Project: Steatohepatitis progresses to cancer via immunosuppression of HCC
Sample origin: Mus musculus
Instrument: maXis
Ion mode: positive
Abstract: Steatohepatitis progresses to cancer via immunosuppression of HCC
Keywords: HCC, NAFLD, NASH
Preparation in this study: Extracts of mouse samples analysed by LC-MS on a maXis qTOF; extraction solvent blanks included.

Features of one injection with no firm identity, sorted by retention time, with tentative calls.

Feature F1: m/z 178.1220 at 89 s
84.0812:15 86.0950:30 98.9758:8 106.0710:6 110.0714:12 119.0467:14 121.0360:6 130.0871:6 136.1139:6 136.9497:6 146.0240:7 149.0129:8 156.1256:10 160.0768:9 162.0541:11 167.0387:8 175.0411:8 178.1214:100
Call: Best ion formula, uncertain: C11H16NO+. This scan alone may not settle the call.

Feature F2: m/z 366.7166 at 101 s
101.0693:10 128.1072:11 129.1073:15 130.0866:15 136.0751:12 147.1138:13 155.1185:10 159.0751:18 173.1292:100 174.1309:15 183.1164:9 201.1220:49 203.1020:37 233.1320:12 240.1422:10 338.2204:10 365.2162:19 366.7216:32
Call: By mass alone: 130.0866 C6H12NO2+, 128.1072 C7H14NO+.

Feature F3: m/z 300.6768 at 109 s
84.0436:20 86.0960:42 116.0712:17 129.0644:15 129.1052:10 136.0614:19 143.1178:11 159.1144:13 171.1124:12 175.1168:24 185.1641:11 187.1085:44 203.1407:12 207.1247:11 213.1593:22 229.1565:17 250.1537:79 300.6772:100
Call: By mass alone: 86.0960 C5H12N+, 84.0436 C4H6NO+. Often a marker: 86.0960 (leucine or isoleucine immonium), 84.0436 (glutamate or glutamine fragment); isomers are possible.

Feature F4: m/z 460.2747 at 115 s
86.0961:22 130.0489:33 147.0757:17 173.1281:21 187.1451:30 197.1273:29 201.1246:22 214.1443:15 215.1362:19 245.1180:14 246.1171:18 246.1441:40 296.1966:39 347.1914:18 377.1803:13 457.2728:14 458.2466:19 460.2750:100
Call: By mass alone: 173.1281 C8H17N2O2+, 147.0757 C5H11N2O3+, 86.0961 C5H12N+. Often a marker: 86.0961 (leucine or isoleucine immonium); isomers are possible.

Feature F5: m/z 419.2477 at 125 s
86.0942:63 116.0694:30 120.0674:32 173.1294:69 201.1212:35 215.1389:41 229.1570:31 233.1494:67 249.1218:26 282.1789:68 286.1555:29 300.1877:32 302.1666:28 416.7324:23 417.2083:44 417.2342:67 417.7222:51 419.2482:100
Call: Not annotated.

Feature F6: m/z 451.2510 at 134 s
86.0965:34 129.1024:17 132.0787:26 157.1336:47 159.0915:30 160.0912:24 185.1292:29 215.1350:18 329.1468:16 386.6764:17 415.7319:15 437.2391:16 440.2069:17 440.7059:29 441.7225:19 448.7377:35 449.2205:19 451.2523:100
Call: Best ion formula, uncertain: C20H36N4NaO6+. Another ion of the same compound would help confirm this.

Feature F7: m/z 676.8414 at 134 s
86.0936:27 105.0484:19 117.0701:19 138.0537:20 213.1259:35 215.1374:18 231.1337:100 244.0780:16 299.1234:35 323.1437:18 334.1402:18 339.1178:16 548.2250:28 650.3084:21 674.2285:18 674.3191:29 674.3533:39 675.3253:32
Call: By mass alone: 117.0701 C9H9+.

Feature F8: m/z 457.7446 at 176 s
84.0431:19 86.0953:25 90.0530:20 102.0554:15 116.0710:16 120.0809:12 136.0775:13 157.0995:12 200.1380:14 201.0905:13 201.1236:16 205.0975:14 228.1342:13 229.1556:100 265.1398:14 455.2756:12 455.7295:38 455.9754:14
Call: By mass alone: 120.0809 C8H10N+, 116.0710 C5H10NO2+, 102.0554 C4H8NO2+.
